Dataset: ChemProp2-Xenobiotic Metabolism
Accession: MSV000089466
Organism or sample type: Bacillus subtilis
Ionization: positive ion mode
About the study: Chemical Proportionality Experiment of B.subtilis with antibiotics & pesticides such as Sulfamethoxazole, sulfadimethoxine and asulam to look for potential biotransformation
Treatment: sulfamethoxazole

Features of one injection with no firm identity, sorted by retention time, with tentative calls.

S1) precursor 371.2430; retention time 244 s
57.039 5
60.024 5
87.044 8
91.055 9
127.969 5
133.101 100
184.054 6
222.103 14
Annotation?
Ion formula probably C20H35O6+. Confidence 0.73.
Peaks: 87.044: C4H7O2+ | 91.055: C7H7+ | 133.101: C10H13+

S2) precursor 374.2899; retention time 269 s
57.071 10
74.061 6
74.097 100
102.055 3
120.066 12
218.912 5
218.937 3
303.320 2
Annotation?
Ion C20H40NO5+, likely [M+H]+ of C20H39NO5; structure open. Confidence 0.89.
Peaks: 57.071: C4H9+ | 74.061: C3H8NO+ | 74.097: C4H12N+ | 120.066: C4H10NO3+

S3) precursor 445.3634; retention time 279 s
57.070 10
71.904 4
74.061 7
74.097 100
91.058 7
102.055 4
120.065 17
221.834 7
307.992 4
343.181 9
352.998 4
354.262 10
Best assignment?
Formula candidates: C24H49N2O5+ 0.52. If C24H49N2O5+: fragments: 120.065 C4H10NO3+, 74.097 C4H12N+, 74.061 C3H8NO+, 57.070 C4H9+. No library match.

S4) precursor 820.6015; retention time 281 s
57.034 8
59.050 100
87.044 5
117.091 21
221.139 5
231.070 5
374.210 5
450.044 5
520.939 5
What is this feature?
Low-mass fragments fit 117.091 C6H13O2+, 87.044 C4H7O2+. No formula scored well. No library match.

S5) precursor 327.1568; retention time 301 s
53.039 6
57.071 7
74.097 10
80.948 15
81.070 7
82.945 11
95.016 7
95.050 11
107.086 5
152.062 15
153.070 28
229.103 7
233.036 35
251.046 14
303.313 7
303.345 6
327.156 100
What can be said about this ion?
Ion formula probably C18H24NaO4+. Another ion of the same compound would help confirm this.

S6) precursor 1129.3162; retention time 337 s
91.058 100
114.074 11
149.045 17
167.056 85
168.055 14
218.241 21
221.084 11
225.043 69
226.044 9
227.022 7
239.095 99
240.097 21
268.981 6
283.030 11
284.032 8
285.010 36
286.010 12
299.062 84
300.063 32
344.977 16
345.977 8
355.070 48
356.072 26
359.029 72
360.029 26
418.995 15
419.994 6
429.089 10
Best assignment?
Likely siloxane background ion. Confidence 0.95.

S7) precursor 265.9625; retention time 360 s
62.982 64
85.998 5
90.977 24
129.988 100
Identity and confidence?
Likely inorganic or metal-containing ion. Confidence 0.80.

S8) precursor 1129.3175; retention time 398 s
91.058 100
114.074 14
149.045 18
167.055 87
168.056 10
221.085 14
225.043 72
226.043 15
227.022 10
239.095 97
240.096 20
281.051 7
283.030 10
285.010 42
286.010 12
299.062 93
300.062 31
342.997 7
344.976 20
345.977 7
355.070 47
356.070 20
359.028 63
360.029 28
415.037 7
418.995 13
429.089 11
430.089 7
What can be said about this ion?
Likely siloxane background ion. Confidence 0.95.

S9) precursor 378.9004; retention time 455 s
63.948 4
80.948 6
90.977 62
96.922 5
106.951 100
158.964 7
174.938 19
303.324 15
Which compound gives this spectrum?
Likely inorganic or metal-containing ion. Confidence 0.80.
